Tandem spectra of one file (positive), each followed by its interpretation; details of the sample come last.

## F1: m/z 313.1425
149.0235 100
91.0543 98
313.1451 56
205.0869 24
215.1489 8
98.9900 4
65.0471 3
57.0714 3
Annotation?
Likely Benzyl butyl phthalate, CCCCOC(=O)c1ccccc1C(=O)OCc1ccccc1 or a close isomer (C19H20O4, [M+H]+). Class: Benzene and substituted derivatives. Confidence 0.81. It comes off at 69 s.
Possible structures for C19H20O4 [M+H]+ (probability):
Benzyl butyl phthalate, CCCCOC(=O)c1ccccc1C(=O)OCc1ccccc1 (47%)
something else (53%)
Peak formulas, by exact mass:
313.1451: C19H21O4+ (precursor)
205.0869: C12H13O3+
149.0235: C8H5O3+
91.0543: C7H7+

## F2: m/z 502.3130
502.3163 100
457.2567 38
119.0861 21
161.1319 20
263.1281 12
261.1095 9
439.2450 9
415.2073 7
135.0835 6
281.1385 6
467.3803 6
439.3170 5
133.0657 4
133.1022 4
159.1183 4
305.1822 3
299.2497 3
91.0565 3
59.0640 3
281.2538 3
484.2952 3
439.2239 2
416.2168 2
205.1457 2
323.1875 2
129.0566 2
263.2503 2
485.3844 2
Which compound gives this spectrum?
Precursor loses C2H7N to 457.2567. Fragments with one fitting formula: 159.1183 C12H15+, 133.1022 C10H13+, 119.0861 C9H11+. It comes off at 61 s.

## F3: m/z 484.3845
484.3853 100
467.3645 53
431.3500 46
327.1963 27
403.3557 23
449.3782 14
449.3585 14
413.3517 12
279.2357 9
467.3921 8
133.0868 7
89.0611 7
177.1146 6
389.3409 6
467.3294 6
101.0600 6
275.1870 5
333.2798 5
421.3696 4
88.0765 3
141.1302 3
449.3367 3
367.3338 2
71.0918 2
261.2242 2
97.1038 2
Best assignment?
Fragments with one fitting formula: 133.0868 C6H13O3+, 88.0765 C4H10NO+. It comes off at 70 s.

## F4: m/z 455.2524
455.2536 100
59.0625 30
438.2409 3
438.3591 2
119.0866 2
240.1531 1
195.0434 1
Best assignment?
Best ion formula, uncertain: C26H35N2O5+. This ion alone may not settle the call. It comes off at 56 s.

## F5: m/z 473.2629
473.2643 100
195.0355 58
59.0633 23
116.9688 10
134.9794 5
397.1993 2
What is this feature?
Ion formula C22H43NaO7P+; adduct and structure open. This ion alone may not settle the call. It comes off at 70 s.

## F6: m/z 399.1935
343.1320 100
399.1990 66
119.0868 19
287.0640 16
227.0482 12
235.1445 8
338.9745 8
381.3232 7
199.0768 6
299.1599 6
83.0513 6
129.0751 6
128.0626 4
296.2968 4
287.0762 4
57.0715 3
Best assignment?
Precursor loses C4H8 to 343.1320. Fragments with one fitting formula: 119.0868 C9H11+. It comes off at 61 s.

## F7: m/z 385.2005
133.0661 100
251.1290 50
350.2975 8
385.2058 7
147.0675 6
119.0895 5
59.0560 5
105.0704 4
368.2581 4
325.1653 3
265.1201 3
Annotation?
C23H29O5+; most likely C23H28O5 as [M+H]+. No structure assigned. Confidence 0.84. It comes off at 59 s.
Peak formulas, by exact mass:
385.2058: C23H29O5+ (precursor)
251.1290: C14H19O4+
133.0661: C9H9O+
105.0704: C8H9+

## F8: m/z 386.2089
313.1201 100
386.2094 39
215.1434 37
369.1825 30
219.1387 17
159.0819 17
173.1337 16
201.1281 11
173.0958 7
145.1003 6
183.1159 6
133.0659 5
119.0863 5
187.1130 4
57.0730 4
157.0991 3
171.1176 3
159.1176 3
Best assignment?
Precursor loses NH3 to 369.1825. Candidate ion formulas, none certain: C19H33NO5P+ (score 0.62, explains 87%); C21H28N3O4+ (score 0.28, explains 84%). If C19H33NO5P+: main product ions: 369.1825 C19H30O5P+, 313.1201 C15H22O5P+, 219.1387 C14H19O2+, 215.1434 C15H19O+, 201.1281 C14H17O+, 187.1130 C13H15O+, 183.1159 C7H20O3P+, 173.1337 C13H17+, 173.0958 C12H13O+, 159.0819 C11H11O+, 133.0659 C9H9O+, 119.0863 C9H11+. It comes off at 67 s.

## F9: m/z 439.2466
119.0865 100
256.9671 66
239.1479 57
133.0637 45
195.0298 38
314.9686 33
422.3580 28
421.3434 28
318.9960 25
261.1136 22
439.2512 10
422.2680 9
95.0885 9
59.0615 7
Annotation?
Fragments with one fitting formula: 119.0865 C9H11+, 59.0615 C2H7N2+. It comes off at 64 s.

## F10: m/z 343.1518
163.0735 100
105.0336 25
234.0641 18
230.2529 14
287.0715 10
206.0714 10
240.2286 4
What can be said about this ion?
Best ion formula, uncertain: C20H23O5+. This scan alone may not settle the call. It comes off at 58 s.

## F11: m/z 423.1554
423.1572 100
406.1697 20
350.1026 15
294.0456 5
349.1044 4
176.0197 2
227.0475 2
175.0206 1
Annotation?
Ion formula C23H28KO5+; adduct and structure open. This ion alone may not settle the call. It comes off at 59 s.

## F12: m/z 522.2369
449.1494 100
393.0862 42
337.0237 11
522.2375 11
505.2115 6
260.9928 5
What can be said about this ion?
Candidate ion formulas, none certain: C23H40NO10S+ (score 0.51, explains 100%). If C23H40NO10S+: fragments: 505.2115 C23H37O10S+, 449.1494 C19H29O10S+, 393.0862 C15H21O10S+, 337.0237 C11H13O10S+, 260.9928 C5H9O10S+. It comes off at 57 s.

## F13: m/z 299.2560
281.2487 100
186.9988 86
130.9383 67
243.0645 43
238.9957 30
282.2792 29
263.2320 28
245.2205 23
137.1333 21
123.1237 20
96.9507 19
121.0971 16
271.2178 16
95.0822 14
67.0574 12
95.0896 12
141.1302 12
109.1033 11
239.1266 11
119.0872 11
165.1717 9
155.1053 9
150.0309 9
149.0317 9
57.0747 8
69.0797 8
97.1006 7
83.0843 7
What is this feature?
Ion formula C18H35O3+; adduct and structure open. This scan alone may not settle the call. Much of the strong signal is not assigned to this ion. It comes off at 69 s.

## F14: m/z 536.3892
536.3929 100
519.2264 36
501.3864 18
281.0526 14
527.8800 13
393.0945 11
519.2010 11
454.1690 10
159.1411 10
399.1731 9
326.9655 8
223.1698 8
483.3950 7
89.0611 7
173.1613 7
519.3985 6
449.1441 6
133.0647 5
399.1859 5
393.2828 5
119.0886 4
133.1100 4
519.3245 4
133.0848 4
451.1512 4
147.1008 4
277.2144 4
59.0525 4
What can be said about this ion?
Fragments with one fitting formula: 89.0611 C4H9O2+. Commonly read as 89.0611 (polyethylene glycol unit), though other structures fit. It comes off at 57 s.

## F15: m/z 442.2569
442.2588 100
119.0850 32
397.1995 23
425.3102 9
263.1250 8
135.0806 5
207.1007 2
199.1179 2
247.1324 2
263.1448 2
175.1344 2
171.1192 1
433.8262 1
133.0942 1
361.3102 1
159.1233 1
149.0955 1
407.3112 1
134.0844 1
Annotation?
Best ion formula, uncertain: C26H36NO5+. Confidence 0.56. It comes off at 56 s.
Peak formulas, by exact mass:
442.2588: C26H36NO5+ (precursor)
397.1995: C24H29O5+
263.1448: C19H19O+
247.1324: C15H19O3+
207.1007: C12H15O3+
175.1344: C9H19O3+
135.0806: C9H11O+
119.0850: C9H11+

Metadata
Organism or sample type: Homo sapiens
Sample metadata: clinical group: no significant arthralgia, stayed on therapy; material: serum; treatment: before aromatase inhibitor therapy; method: positive mode; time: baseline
Data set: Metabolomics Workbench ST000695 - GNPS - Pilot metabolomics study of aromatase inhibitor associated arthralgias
